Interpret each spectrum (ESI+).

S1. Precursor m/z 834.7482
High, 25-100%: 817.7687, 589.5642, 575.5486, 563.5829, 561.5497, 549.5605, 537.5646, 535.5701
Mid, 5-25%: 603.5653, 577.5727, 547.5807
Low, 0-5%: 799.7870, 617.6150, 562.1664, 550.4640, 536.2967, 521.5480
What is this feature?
Tentative composition C52H100NO6+. Eluted at 69.3 min.

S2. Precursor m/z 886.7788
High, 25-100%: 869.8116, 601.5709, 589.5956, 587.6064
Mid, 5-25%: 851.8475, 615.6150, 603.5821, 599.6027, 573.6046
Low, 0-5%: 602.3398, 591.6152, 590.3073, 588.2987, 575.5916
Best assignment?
Ion formula C56H104NO6+; adduct and structure open. This scan alone may not settle the call. Eluted at 69.5 min.

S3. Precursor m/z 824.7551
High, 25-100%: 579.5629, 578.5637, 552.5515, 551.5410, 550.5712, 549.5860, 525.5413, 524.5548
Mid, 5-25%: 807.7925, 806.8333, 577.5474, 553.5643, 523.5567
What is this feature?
Tentative composition C51H100NO6+. The selected precursor is its M+2 isotope peak. Eluted at 69.7 min.

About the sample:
Source: Mus musculus
Instrument: LTQ Orbitrap Velos Pro
Time: 7 days
Method: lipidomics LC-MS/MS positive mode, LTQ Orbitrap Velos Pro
Material: lung
Study: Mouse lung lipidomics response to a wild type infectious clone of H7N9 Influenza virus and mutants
Tags: omics, lipidomics, H7N9
